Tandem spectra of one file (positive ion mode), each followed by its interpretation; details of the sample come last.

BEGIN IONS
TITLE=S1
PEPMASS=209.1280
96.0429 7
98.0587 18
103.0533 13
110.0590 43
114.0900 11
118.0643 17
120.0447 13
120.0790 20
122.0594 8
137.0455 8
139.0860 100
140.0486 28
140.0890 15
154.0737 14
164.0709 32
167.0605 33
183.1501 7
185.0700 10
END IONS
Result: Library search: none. Formula: undetermined. Neutral losses: C2H7N to 164.0709, C3H9NO2 to 118.0643. Elutes at 259 s.

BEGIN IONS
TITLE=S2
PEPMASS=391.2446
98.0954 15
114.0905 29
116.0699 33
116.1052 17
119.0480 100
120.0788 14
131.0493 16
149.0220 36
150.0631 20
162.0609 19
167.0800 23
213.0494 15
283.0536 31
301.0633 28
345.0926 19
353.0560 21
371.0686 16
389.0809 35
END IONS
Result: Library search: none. Formula: undetermined. Fragments with one fitting formula: 116.0699 C5H10NO2+, 98.0954 C6H12N+. Elutes at 261 s.

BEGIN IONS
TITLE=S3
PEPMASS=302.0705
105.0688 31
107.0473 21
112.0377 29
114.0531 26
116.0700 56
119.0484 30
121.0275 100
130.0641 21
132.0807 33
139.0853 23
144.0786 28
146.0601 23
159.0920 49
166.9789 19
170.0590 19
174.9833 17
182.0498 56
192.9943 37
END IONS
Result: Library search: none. Candidate ion formulas, none certain: C12H17ClN3O2S+, score 0.19. Fragments with one fitting formula: 116.0700 C5H10NO2+. Elutes at 265 s.

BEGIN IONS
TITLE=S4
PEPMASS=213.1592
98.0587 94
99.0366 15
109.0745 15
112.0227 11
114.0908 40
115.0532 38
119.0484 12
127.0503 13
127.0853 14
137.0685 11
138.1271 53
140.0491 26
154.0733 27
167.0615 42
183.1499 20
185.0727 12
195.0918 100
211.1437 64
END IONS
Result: The ion is C11H21N2O2+. This scan alone may not settle the call. Elutes at 266 s.

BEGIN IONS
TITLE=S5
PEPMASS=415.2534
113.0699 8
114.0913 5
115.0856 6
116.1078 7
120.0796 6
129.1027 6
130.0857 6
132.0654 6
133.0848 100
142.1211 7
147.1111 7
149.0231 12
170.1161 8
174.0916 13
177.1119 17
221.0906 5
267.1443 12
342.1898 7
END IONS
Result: Tentative composition C18H39O10+. This ion alone may not settle the call. (p = 0.52). Elutes at 267 s.
Peaks: 267.1443 = C11H23O7+ | 177.1119 = C8H17O4+ | 149.0231 = C8H5O3+ | 133.0848 = C6H13O3+

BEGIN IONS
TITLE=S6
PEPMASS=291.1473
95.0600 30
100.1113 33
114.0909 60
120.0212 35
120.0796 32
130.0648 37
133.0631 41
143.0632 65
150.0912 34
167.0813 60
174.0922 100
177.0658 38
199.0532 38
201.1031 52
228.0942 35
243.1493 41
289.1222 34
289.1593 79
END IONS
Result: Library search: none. Formula: undetermined. Fragments with one fitting formula: 100.1113 C6H14N+. Elutes at 268 s.

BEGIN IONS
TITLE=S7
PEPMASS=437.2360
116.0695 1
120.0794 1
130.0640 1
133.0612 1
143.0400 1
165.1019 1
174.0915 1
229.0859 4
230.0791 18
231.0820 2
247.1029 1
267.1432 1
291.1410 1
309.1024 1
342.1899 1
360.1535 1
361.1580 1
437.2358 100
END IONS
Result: [M+Na]+ of C18H38O10; a weak lead is Nonaethylene glycol, OCCOCCOCCOCCOCCOCCOCCOCCOCCO or something close to it. This ion alone may not settle the call. (p = 0.68). Elutes at 269 s.

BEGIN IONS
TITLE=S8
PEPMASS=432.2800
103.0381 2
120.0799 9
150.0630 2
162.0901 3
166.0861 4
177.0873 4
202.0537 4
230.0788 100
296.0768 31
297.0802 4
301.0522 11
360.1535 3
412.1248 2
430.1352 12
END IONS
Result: Tentative composition C18H42NO10+. This scan alone may not settle the call. Elutes at 271 s.

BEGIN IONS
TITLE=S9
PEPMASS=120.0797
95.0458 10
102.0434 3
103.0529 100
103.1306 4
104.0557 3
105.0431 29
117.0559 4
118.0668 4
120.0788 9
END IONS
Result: The ion is C8H10N+. This scan alone may not settle the call. (p = 0.98). Elutes at 273 s.
Peaks: 120.0788 = C8H10N+ precursor | 103.0529 = C8H7+

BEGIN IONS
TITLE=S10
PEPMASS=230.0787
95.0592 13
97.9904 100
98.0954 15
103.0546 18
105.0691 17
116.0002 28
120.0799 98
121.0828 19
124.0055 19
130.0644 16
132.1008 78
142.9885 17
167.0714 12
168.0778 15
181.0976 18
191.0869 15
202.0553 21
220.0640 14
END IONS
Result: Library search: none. Formula: undetermined. Neutral losses: H3PO4 to 132.1008. Elutes at 274 s.

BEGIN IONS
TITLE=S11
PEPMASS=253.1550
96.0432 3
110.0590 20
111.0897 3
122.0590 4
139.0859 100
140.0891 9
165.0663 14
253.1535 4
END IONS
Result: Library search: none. Candidate ion formulas, none certain: C13H21N2O3+, score 0.20. Elutes at 275 s.

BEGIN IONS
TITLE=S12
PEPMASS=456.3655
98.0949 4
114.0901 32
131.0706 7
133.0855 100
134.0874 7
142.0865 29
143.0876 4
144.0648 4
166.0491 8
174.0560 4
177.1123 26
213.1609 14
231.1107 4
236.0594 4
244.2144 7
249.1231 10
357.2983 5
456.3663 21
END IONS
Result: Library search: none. Candidate ion formulas, none certain: C26H50NO5+, score 0.72. Under C26H50NO5+: fragments: 357.2983 C21H41O4+, 213.1609 C16H21+, 166.0491 C8H8NO3+, 142.0865 C7H12NO2+, 131.0706 C6H11O3+, 114.0901 C6H12NO+. Elutes at 279 s.

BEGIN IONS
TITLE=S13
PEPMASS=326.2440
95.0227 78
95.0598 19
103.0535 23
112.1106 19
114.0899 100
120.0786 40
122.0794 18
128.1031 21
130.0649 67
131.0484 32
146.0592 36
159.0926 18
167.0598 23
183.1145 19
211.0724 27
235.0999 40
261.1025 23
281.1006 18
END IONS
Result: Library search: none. Formula: undetermined. Fragments with one fitting formula: 122.0794 C4H12NO3+, 112.1106 C7H14N+. Elutes at 280 s.

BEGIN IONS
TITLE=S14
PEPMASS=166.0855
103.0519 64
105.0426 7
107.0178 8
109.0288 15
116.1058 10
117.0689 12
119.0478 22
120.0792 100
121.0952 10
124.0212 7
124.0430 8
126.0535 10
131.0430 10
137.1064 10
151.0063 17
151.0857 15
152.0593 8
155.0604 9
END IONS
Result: Likely formula C9H11NO2 ([M+H]+, ion C9H12NO2+). (p = 0.90). Elutes at 281 s.
Chance of each structure for C9H11NO2 [M+H]+: Phenylalanine, NC(Cc1ccccc1)C(=O)O (7%) | Atrolactamide, CC(O)(C(N)=O)c1ccccc1 (4%) | 6-(hydroxymethyl)-1,3,6,7-tetrahydroindol-2-one, O=C1CC2=C(CC(CO)C=C2)N1 (3%) | other (86%)
Peaks: 126.0535 = C6H8NO2+ | 120.0792 = C8H10N+ | 119.0478 = C8H7O+ | 109.0288 = C6H5O2+ | 103.0519 = C8H7+

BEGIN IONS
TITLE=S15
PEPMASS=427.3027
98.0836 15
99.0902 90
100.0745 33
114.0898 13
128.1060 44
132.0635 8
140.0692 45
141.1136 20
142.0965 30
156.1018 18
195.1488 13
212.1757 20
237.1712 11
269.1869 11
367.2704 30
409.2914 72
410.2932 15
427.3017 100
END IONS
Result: [M+H]+ of C20H38N6O4; probably leupeptin, CC(=O)NC(CC(C)C)C(=O)NC(CC(C)C)C(=O)NC(C=O)CCCNC(=N)N or a near isomer. (p = 0.77). Elutes at 285 s.
Chance of each structure for C20H38N6O4 [M+H]+: leupeptin, CC(=O)NC(CC(C)C)C(=O)NC(CC(C)C)C(=O)NC(C=O)CCCNC(=N)N (23%) | Acetyl-leucyl-isoleucyl-argininal, CCC(C)C(NC(=O)C(CC(C)C)NC(C)=O)C(=O)NC(C=O)CCCNC(=N)N (3%) | other (74%)
Peaks: 427.3017 = C20H39N6O4+ precursor | 409.2914 = C20H37N6O3+ | 367.2704 = C19H35N4O3+ | 237.1712 = C12H21N4O+ | 212.1757 = C11H22N3O+ | 195.1488 = C11H19N2O+ | 156.1018 = C8H14NO2+ | 142.0965 = C6H12N3O+ | 141.1136 = C6H13N4+ | 140.0692 = C7H10NO2+ | 128.1060 = C7H14NO+ | 114.0898 = C6H12NO+ | 100.0745 = C5H10NO+ | 99.0902 = C5H11N2+

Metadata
Sample origin: Photorhabdus or Xenorhabdus
Mass spectrometer: impact
Preparation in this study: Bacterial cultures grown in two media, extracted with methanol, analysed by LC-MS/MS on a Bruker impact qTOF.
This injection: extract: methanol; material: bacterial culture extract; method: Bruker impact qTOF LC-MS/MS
Dataset: PhotoXeno Thai screen
